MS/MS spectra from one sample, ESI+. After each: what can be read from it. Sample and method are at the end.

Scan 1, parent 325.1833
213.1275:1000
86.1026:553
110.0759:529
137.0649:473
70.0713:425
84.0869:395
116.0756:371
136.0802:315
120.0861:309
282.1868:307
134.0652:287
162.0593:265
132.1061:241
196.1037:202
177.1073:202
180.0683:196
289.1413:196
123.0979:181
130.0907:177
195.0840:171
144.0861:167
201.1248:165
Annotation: No annotation. Observed at 2.7 min.

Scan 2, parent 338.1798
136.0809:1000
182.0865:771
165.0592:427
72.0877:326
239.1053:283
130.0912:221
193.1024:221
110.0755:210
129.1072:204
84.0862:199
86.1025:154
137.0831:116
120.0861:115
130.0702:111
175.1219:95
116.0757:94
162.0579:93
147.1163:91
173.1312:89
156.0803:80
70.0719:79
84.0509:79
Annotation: Ranked ion formulas (unconfirmed): C18H28NO3S+ (57% of fragment height). Observed at 2.8 min.

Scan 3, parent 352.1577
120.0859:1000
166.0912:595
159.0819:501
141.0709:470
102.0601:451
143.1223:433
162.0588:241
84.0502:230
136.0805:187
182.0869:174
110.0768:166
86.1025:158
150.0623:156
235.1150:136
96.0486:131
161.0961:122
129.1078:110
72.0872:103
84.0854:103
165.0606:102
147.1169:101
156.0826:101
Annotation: Fragments with one fitting formula: 156.0826 C11H10N+, 141.0709 C11H9+. Observed at 2.8 min.

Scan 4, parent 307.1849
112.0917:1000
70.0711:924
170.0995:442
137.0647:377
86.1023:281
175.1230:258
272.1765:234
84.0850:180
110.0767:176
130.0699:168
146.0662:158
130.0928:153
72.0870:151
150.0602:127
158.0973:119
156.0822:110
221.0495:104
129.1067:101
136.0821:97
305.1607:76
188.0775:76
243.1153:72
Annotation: Fragments with one fitting formula: 158.0973 C11H12N+, 156.0822 C11H10N+. Observed at 3.0 min.

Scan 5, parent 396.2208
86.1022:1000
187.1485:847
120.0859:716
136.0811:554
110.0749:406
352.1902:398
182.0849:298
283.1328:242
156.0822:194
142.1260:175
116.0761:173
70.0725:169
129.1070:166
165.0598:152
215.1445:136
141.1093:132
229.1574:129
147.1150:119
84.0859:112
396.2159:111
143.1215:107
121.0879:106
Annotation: Tentative composition C24H30NO4+. This scan alone may not settle the call. Some main peaks are unassigned, so the spectrum may be mixed. Observed at 3.1 min.

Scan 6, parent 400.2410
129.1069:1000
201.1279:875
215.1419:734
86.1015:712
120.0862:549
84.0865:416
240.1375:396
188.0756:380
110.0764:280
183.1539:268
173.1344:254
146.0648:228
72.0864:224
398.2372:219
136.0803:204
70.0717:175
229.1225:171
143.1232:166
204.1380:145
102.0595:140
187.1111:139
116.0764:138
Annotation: Fragments with one fitting formula: 173.1344 C13H17+. Observed at 3.3 min.

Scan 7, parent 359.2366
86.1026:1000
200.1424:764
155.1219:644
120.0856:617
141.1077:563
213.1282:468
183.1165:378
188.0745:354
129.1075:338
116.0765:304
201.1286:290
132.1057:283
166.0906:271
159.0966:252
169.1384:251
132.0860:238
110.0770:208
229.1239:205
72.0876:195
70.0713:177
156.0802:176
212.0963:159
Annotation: Unassigned. Observed at 3.4 min.

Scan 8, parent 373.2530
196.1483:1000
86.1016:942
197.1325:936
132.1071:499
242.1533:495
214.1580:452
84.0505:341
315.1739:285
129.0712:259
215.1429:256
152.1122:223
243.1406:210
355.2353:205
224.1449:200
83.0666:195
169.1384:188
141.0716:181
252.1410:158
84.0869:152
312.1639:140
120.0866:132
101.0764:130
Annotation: Fragments with one fitting formula: 141.0716 C11H9+, 129.0712 C10H9+. Observed at 3.4 min.

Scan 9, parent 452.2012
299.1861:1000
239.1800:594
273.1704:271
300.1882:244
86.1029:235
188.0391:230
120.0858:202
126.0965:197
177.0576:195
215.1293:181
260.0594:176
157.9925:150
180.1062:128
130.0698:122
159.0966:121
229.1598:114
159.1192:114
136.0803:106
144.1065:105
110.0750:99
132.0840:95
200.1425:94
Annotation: Ranked ion formulas (unconfirmed): C25H30N3O3S+ (83% of fragment height). Observed at 3.6 min.

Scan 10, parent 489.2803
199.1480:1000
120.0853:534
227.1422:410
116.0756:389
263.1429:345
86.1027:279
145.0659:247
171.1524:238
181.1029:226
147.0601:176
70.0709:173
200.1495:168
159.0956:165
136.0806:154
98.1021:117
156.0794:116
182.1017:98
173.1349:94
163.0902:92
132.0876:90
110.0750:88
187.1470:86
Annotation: Ranked ion formulas (unconfirmed): C27H41N2O4S+ (72% of fragment height). Observed at 3.8 min.

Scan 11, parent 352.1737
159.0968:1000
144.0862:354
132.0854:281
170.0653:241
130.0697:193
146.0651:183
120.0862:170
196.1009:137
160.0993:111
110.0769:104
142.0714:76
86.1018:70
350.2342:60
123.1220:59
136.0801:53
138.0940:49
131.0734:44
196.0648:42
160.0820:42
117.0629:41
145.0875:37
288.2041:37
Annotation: Ranked ion formulas (unconfirmed): C14H30N3O3S2+ (70% of fragment height); C17H26N3O3S+ (70% of fragment height). Observed at 3.8 min.

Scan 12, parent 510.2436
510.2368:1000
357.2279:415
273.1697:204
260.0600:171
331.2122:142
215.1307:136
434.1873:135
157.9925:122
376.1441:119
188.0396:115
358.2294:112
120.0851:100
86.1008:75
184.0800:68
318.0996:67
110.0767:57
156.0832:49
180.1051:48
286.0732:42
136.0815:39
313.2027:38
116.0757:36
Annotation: No confident match or formula. Observed at 3.9 min.

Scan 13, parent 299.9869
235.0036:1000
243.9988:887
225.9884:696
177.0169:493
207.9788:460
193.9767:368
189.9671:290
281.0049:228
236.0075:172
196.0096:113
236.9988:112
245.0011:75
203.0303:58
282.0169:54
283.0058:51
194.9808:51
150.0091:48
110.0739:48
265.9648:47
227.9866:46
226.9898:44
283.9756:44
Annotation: Likely metal adduct ion. Confidence 0.70. Observed at 4.0 min.

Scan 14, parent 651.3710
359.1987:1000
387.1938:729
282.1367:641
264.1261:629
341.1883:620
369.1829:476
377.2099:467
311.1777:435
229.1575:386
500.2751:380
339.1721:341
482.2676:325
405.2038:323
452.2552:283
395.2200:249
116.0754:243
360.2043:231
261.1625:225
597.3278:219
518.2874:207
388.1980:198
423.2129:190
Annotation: C32H51N4O10+; most likely C32H50N4O10 as [M+H]+. No structure assigned. Confidence 0.83. Observed at 4.1 min.
Peaks: 229.1575: C11H21N2O3+; 261.1625: C15H21N2O2+; 264.1261: C14H18NO4+; 282.1367: C14H20NO5+; 311.1777: C19H23N2O2+; 339.1721: C20H23N2O3+; 341.1883: C20H25N2O3+; 359.1987: C20H27N2O4+; 369.1829: C21H25N2O4+; 377.2099: C20H29N2O5+; 387.1938: C21H27N2O5+; 395.2200: C20H31N2O6+; 518.2874: C27H40N3O7+ (C5H11NO3 lost); 597.3278: C32H45N4O7+ (3 H2O lost)

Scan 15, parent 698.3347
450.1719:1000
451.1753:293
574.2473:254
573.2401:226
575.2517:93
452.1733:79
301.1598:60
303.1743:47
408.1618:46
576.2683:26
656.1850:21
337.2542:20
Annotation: Ranked ion formulas (unconfirmed): C34H53NO12P+ (97% of fragment height). Observed at 4.4 min.

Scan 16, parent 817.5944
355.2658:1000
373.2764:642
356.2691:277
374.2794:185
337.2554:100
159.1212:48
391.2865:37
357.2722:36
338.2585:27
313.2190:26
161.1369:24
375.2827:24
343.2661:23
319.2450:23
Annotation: Tentative composition C48H81O10+. This scan alone may not settle the call. Confidence 0.89. Observed at 5.1 min.
Peaks: 337.2554: C24H33O+; 355.2658: C24H35O2+; 373.2764: C24H37O3+
Candidates for C24H40O5 [2M+H]+, with the chance of each: Muricholic acid, CC(CCC(=O)O)C1CCC2C3C(O)C(O)C4CC(O)CCC4(C)C3CCC12C (0.30); CC(CCC(=O)O)C1CCC2C3C(O)CC4CC(O)CCC4(C)C3C(O)CC12C (0.06); none of these (0.64)

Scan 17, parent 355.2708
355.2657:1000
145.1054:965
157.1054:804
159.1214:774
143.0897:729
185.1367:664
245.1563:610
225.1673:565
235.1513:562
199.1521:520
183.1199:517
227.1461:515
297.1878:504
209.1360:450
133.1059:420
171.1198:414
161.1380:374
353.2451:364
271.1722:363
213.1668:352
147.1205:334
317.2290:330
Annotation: Ranked ion formulas (unconfirmed): C21H39O2S+ (91% of fragment height). Observed at 5.1 min.

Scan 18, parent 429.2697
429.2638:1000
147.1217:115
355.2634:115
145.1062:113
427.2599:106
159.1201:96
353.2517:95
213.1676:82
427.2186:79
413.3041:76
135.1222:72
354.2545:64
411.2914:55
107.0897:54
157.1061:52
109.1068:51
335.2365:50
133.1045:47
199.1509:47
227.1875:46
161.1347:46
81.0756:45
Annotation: Tentative composition C26H37O5+. This scan alone may not settle the call. Observed at 5.2 min.

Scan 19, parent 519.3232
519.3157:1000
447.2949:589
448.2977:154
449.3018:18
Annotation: Ranked ion formulas (unconfirmed): C32H43N2O4+ (84% of fragment height). Observed at 5.3 min.

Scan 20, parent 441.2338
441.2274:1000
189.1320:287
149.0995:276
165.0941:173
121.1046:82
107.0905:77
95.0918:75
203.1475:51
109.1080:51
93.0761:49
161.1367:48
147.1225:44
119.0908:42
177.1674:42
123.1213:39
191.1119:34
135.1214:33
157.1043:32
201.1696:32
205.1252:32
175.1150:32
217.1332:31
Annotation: Ranked ion formulas (unconfirmed): C23H37O6S+ (63% of fragment height). Observed at 7.0 min.

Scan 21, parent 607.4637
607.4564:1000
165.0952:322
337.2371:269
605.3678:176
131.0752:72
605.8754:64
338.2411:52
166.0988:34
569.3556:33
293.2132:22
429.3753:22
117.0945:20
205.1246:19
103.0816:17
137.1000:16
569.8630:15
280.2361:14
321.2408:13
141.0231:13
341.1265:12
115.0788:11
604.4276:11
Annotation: Tentative composition C34H64NaO7+. This scan alone may not settle the call. Observed at 7.5 min.

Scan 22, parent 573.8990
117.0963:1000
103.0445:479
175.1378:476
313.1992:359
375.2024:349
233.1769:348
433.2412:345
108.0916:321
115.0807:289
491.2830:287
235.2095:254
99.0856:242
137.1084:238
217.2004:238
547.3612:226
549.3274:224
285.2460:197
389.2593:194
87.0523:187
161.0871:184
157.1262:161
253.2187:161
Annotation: Fragments with one fitting formula: 137.1084 C8H13N2+. Observed at 7.6 min.

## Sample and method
Organism or sample type: Mus musculus
Mass spectrometer: impact
Preparation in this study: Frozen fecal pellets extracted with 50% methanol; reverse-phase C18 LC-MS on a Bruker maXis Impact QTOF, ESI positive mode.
Latitude and longitude as deposited: 32.84 N, 117.26 W
Infection phase: post
Material: feces
Extract: 50% methanol
Treatment: Trypanosoma cruzi infection (CL+Luc)
Time: day 14 post-infection
Method: LC-MS C18 positive ESI, maXis Impact
Health: Chagas disease (infected)
MassIVE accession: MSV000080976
